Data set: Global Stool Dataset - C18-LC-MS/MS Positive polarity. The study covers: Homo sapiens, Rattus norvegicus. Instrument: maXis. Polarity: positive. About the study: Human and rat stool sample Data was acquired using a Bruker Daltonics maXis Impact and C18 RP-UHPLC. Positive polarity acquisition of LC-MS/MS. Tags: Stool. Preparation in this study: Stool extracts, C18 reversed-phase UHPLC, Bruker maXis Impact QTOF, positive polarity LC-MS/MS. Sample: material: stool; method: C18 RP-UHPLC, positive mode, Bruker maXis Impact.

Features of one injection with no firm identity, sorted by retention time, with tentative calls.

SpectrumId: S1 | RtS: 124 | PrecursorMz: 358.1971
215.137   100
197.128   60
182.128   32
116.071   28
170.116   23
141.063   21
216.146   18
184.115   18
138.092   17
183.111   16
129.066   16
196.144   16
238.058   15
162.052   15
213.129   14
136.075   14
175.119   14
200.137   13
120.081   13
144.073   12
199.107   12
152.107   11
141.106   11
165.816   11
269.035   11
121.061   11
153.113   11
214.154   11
Ion formula probably C16H28N3O6+. (p = 0.56).
Peaks: m/z 215.137 C10H19N2O3+; m/z 214.154 C10H20N3O2+; m/z 199.107 C9H15N2O3+; m/z 197.128 C10H17N2O2+; m/z 196.144 C10H18N3O+; m/z 183.111 C9H15N2O2+; m/z 182.128 C9H16N3O+; m/z 152.107 C9H14NO+; m/z 138.092 C8H12NO+; m/z 136.075 C8H10NO+; m/z 129.066 C5H9N2O2+; m/z 121.061 C3H9N2O3+; m/z 120.081 C8H10N+; m/z 116.071 C5H10NO2+
Chance of each structure for C16H27N3O6 [M+H]+: Glu-Ile-Pro, CCC(C)C(NC(=O)C(N)CCC(=O)O)C(=O)N1CCCC1C(=O)O: 10%; something else: 90%

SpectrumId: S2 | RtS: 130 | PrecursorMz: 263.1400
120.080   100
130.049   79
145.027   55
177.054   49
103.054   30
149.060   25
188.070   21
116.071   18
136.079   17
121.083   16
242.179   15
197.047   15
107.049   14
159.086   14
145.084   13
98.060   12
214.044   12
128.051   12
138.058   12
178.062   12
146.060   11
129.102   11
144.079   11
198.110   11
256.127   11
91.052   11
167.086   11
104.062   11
Tentatively Prolylyphenylalanine, O=C(O)C(Cc1ccccc1)NC(=O)C1CCCN1 or a related isomer (C14H18N2O3, [M+H]+). The call may need more than this one scan. (p = 0.57).
Peaks: m/z 188.070 C11H10NO2+; m/z 178.062 C10H10O3+•; m/z 177.054 C10H9O3+; m/z 167.086 C13H11+; m/z 149.060 C9H9O2+; m/z 146.060 C9H8NO+; m/z 130.049 C5H8NO3+; m/z 129.102 C6H13N2O+; m/z 120.080 C8H10N+; m/z 116.071 C5H10NO2+; m/z 107.049 C7H7O+; m/z 104.062 C8H8+•; m/z 103.054 C8H7+; m/z 98.060 C5H8NO+
Chance of each structure for C14H18N2O3 [M+H]+: Prolylyphenylalanine, O=C(O)C(Cc1ccccc1)NC(=O)C1CCCN1: 42%; something else: 58%

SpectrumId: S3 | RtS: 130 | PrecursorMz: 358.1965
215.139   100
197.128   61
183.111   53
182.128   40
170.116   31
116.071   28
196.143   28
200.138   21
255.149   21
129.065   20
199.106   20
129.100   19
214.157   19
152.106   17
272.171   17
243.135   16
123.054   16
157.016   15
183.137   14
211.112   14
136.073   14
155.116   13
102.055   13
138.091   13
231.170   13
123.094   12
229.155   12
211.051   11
Ion formula probably C16H28N3O6+. (p = 0.54).
Peaks: m/z 243.135 C14H17N3O+•; m/z 231.170 C11H23N2O3+; m/z 229.155 C11H21N2O3+; m/z 215.139 C10H19N2O3+; m/z 214.157 C15H20N+; m/z 211.112 C15H15O+; m/z 200.138 C9H18N3O2+; m/z 197.128 C10H17N2O2+; m/z 196.143 C10H18N3O+; m/z 183.137 C11H19O2+; m/z 183.111 C9H15N2O2+; m/z 182.128 C9H16N3O+; m/z 170.116 C9H16NO2+; m/z 152.106 C9H14NO+; m/z 138.091 C8H12NO+; m/z 129.065 C5H9N2O2+; m/z 123.054 C6H7N2O+; m/z 116.071 C5H10NO2+; m/z 102.055 C4H8NO2+
Chance of each structure for C16H27N3O6 [M+H]+: Glu-Ile-Pro, CCC(C)C(NC(=O)C(N)CCC(=O)O)C(=O)N1CCCC1C(=O)O: 15%; Glu-Leu-Pro, CC(C)CC(NC(=O)C(N)CCC(=O)O)C(=O)N1CCCC1C(=O)O: 6%; something else: 79%

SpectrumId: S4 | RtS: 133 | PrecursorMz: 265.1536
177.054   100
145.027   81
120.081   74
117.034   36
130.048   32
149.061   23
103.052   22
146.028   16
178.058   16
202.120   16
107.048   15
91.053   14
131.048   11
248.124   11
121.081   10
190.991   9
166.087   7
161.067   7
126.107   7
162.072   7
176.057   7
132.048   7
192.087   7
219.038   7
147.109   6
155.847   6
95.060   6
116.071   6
Tentatively Feruloylputrescine, COc1cc(C=CC(=O)NCCCCN)ccc1O or a related isomer (C14H20N2O3, [M+H]+). (p = 0.61).
Peaks: m/z 177.054 C10H9O3+; m/z 166.087 C9H12NO2+; m/z 145.027 C9H5O2+; m/z 120.081 C8H10N+; m/z 117.034 C8H5O+; m/z 116.071 C5H10NO2+; m/z 95.060 C5H7N2+; m/z 91.053 C7H7+
Chance of each structure for C14H20N2O3 [M+H]+: Feruloylputrescine, COc1cc(C=CC(=O)NCCCCN)ccc1O: 47%; COc1ccc(C=CC(=O)NCCCCN)cc1O: 10%; something else: 43%

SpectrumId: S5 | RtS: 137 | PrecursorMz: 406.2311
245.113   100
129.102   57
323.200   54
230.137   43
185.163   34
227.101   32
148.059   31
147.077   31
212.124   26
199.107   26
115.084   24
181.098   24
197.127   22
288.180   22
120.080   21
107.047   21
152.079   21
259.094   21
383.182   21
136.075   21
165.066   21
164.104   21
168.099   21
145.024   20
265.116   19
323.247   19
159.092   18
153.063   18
Fragments with one fitting formula: 129.102 C6H13N2O+, 120.080 C8H10N+. Often a marker: 120.080 (phenylalanine immonium); isomers are possible. Formula: undetermined. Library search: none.

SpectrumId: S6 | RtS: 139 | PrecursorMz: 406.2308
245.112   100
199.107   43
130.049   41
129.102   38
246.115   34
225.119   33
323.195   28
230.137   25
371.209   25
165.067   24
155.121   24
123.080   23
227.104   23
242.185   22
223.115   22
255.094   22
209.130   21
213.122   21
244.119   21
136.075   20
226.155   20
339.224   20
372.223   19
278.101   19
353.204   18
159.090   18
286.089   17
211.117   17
Fragments with one fitting formula: 130.049 C5H8NO3+, 129.102 C6H13N2O+, 123.080 C8H11O+. Formula: undetermined. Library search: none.

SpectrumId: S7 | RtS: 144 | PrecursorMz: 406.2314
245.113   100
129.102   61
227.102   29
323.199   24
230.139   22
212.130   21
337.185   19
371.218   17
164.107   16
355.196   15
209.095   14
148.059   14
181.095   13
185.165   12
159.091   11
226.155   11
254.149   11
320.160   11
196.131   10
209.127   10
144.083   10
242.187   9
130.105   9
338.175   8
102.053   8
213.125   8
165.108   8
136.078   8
Fragments with one fitting formula: 159.091 C10H11N2+, 129.102 C6H13N2O+. Formula: undetermined. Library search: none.

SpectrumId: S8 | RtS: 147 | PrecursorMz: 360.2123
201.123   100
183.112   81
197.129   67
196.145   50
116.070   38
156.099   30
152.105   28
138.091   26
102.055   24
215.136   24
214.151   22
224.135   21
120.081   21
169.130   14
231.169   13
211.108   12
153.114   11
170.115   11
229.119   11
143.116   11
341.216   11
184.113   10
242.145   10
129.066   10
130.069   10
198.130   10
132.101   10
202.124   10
C16H30N3O6+; most likely C16H29N3O6 as [M+H]+. No structure assigned. (p = 0.89).
Peaks: m/z 231.169 C11H23N2O3+; m/z 229.119 C10H17N2O4+; m/z 211.108 C10H15N2O3+; m/z 201.123 C9H17N2O3+; m/z 197.129 C10H17N2O2+; m/z 196.145 C10H18N3O+; m/z 183.112 C9H15N2O2+; m/z 138.091 C8H12NO+; m/z 132.101 C6H14NO2+; m/z 129.066 C5H9N2O2+; m/z 120.081 C8H10N+; m/z 116.070 C5H10NO2+; m/z 102.055 C4H8NO2+

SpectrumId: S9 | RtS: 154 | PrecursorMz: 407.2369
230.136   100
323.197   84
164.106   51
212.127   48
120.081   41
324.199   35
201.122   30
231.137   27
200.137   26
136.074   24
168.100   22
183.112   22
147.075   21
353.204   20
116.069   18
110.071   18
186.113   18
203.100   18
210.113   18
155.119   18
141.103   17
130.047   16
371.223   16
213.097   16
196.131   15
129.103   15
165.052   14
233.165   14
Neutral losses: 3 H2O to 353.204. Fragments with one fitting formula: 147.075 C5H11N2O3+, 129.103 C6H13N2O+, 120.081 C8H10N+. Often a marker: 120.081 (phenylalanine immonium); isomers are possible. Formula: undetermined. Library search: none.

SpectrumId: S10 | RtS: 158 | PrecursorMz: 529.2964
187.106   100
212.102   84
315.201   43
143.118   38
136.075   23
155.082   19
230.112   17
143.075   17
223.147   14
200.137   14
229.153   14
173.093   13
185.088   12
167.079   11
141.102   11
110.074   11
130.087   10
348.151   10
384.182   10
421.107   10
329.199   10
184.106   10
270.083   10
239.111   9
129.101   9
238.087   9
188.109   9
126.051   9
Fragments with one fitting formula: 141.102 C7H13N2O+. Formula: undetermined. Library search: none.

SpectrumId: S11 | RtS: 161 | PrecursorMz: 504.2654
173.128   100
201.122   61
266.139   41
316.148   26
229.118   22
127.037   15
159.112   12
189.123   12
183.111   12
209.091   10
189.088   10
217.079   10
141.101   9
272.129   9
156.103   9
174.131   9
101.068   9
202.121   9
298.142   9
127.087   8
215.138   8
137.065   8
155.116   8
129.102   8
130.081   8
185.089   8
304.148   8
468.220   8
Ion formula probably C21H38N5O9+. (p = 0.54).
Peaks: m/z 316.148 C13H22N3O6+; m/z 304.148 C12H22N3O6+; m/z 298.142 C18H20NO3+; m/z 272.129 C16H18NO3+; m/z 229.118 C10H17N2O4+; m/z 215.138 C10H19N2O3+; m/z 209.091 C10H13N2O3+; m/z 201.122 C9H17N2O3+; m/z 189.123 C8H17N2O3+; m/z 189.088 C7H13N2O4+; m/z 183.111 C7H13N5O+•; m/z 173.128 C8H17N2O2+; m/z 159.112 C7H15N2O2+; m/z 156.103 C8H14NO2+; m/z 129.102 C6H13N2O+; m/z 127.037 C4H5N3O2+•
Chance of each structure for C21H37N5O9 [M+H]+: CC(C)CC(NC(=O)CNC(=O)C(CC(=O)O)NC(=O)C(NC(=O)C(N)C(C)O)C(C)C)C(=O)O (in silico): 4%; CC(C)CC(NC(=O)C(N)C(C)C)C(=O)NC(CO)C(=O)NC(CCC(=O)O)C(=O)NCC(=O)O: 4%; CCC(C)C(NC(=O)CNC(=O)C(CC(=O)O)NC(=O)C(CC(C)C)NC(=O)C(N)CO)C(=O)O (in silico): 3%; something else: 89%

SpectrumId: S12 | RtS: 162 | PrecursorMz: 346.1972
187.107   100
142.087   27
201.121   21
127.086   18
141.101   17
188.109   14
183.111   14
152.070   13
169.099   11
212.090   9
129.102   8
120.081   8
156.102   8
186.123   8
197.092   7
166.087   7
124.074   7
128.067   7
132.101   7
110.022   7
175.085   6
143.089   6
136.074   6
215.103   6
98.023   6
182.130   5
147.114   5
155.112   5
Ion formula probably C15H28N3O6+. (p = 0.78).
Peaks: m/z 215.103 C9H15N2O4+; m/z 212.090 C10H14NO4+; m/z 197.092 C9H13N2O3+; m/z 187.107 C8H15N2O3+; m/z 186.123 C8H16N3O2+; m/z 183.111 C9H15N2O2+; m/z 175.085 C10H11N2O+; m/z 156.102 C8H14NO2+; m/z 152.070 C8H10NO2+; m/z 142.087 C7H12NO2+; m/z 141.101 C7H13N2O+; m/z 132.101 C6H14NO2+; m/z 129.102 C6H13N2O+; m/z 127.086 C6H11N2O+; m/z 120.081 C8H10N+; m/z 110.022 C5H4NO2+; m/z 98.023 C4H4NO2+
Chance of each structure for C15H27N3O6 [M+H]+: Val-Asp-Ile, CCC(C)C(NC(=O)C(CC(=O)O)NC(=O)C(N)C(C)C)C(=O)O: 16%; Leu-Asp-Val, CC(C)CC(N)C(=O)NC(CC(=O)O)C(=O)NC(C(=O)O)C(C)C: 9%; Asp-Val-Leu, CC(C)CC(NC(=O)C(NC(=O)C(N)CC(=O)O)C(C)C)C(=O)O: 8%; Ile-Asp-Val, CCC(C)C(N)C(=O)NC(CC(=O)O)C(=O)NC(C(=O)O)C(C)C: 4%; Val-Asp-Leu, CC(C)CC(NC(=O)C(CC(=O)O)NC(=O)C(N)C(C)C)C(=O)O: 4%; something else: 59%

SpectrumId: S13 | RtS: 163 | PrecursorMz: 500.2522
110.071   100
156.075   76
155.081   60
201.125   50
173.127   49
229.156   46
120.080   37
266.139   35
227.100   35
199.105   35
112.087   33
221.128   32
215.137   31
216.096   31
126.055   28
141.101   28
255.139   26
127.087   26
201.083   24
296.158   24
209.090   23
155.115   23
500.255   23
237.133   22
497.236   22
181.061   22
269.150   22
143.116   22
Fragments with one fitting formula: 126.055 C6H8NO2+, 120.080 C8H10N+. Often a marker: 120.080 (phenylalanine immonium); isomers are possible. Formula: undetermined. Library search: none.

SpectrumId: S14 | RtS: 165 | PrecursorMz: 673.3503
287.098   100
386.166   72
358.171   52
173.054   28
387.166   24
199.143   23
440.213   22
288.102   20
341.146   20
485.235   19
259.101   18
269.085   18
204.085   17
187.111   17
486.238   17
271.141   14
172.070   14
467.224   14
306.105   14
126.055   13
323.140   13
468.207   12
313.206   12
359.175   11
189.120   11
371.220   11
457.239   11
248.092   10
Ion formula probably C28H49N8O11+. (p = 0.69).
Peaks: m/z 486.238 C17H36N5O11+; m/z 468.207 C20H30N5O8+; m/z 387.166 C18H27O9+; m/z 271.141 C12H15N8+; m/z 204.085 C8H14NO5+; m/z 199.143 C10H19N2O2+; m/z 187.111 C13H15O+; m/z 172.070 C6H10N3O3+; m/z 126.055 C6H8NO2+
Chance of each structure for C28H48N8O11 [M+H]+: CC(NC(=O)C(NC(=O)C(NC(=O)C(NC(=O)C(CC(N)=O)NC(=O)CNC(=O)C(N)CC(=O)O)C(C)C)C(C)C)C(C)C)C(=O)O (in silico): 15%; something else: 85%

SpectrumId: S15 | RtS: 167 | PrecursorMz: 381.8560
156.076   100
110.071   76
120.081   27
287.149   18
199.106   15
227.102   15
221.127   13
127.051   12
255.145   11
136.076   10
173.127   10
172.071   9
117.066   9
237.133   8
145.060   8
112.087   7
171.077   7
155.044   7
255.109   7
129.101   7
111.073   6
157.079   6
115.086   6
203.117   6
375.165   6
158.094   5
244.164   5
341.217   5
Fragments with one fitting formula: 172.071 C6H10N3O3+, 155.044 C6H7N2O3+, 145.060 C5H9N2O3+, 136.076 C8H10NO+, 120.081 C8H10N+, 115.086 C5H11N2O+. Often a marker: 120.081 (phenylalanine immonium); isomers are possible. Formula: undetermined. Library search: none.

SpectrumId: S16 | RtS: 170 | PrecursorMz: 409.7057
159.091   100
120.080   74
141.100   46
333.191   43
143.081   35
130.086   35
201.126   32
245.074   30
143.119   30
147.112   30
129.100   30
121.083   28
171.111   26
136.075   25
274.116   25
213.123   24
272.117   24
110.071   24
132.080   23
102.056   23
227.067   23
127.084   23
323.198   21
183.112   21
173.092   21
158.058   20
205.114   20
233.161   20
Fragments with one fitting formula: 159.091 C10H11N2+, 147.112 C6H15N2O2+, 143.119 C7H15N2O+, 132.080 C9H10N+, 120.080 C8H10N+, 102.056 C4H8NO2+. Often a marker: 159.091 (tryptophan immonium), 120.080 (phenylalanine immonium); isomers are possible. Formula: undetermined. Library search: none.

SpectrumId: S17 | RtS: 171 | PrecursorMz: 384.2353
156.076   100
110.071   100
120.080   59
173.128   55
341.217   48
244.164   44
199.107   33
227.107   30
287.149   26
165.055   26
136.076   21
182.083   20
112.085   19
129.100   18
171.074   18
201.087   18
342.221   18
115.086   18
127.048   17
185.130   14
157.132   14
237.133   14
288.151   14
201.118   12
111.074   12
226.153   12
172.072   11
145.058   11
Fragments with one fitting formula: 136.076 C8H10NO+, 120.080 C8H10N+, 115.086 C5H11N2O+. Often a marker: 136.076 (tyrosine immonium), 120.080 (phenylalanine immonium); isomers are possible. Formula: undetermined. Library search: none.

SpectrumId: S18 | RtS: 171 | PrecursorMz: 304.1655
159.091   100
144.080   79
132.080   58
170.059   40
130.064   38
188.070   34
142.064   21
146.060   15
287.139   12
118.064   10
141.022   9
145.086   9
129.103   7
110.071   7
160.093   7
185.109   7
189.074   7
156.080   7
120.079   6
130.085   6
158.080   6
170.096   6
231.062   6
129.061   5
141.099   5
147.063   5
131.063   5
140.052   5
Tentatively tryptophylvaline, CC(C)C(NC(=O)C(N)Cc1c[nH]c2ccccc12)C(=O)O or a related isomer (C16H21N3O3, [M+H]+). (p = 0.70).
Peaks: m/z 287.139 C16H19N2O3+; m/z 188.070 C11H10NO2+; m/z 170.096 C12H12N+; m/z 170.059 C11H8NO+; m/z 159.091 C10H11N2+; m/z 158.080 C7H12NO3+; m/z 156.080 C11H10N+; m/z 146.060 C9H8NO+; m/z 145.086 C7H13O3+; m/z 144.080 C10H10N+; m/z 142.064 C10H8N+; m/z 132.080 C9H10N+; m/z 130.064 C9H8N+; m/z 129.103 C6H13N2O+; m/z 120.079 C8H10N+; m/z 118.064 C8H8N+; m/z 110.071 C5H8N3+
Chance of each structure for C16H21N3O3 [M+H]+: tryptophylvaline, CC(C)C(NC(=O)C(N)Cc1c[nH]c2ccccc12)C(=O)O: 70%; something else: 30%

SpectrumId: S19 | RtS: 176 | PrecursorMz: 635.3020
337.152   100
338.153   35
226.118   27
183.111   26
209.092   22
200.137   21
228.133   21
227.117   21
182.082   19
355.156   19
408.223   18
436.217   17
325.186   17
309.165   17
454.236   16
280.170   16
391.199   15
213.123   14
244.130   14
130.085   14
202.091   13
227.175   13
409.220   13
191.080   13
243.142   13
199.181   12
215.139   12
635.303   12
Ion formula probably C29H43N6O10+. (p = 0.52).
Peaks: m/z 635.303 C29H43N6O10+ precursor; m/z 454.236 C18H36N3O10+; m/z 355.156 C10H23N6O8+; m/z 280.170 C19H22NO+; m/z 228.133 C10H18N3O3+; m/z 227.175 C12H23N2O2+; m/z 227.117 C14H15N2O+; m/z 226.118 C10H16N3O3+; m/z 215.139 C10H19N2O3+; m/z 213.123 C10H17N2O3+; m/z 209.092 C10H13N2O3+; m/z 183.111 C7H13N5O+•; m/z 182.082 C9H12NO3+; m/z 130.085 C6H12NO2+
Chance of each structure for C29H42N6O10 [M+H]+: CC(C)C(NC(=O)C(CCC(N)=O)NC(=O)C1CCCN1C(=O)C(N)CCC(=O)O)C(=O)NC(Cc1ccc(O)cc1)C(=O)O: 20%; something else: 80%
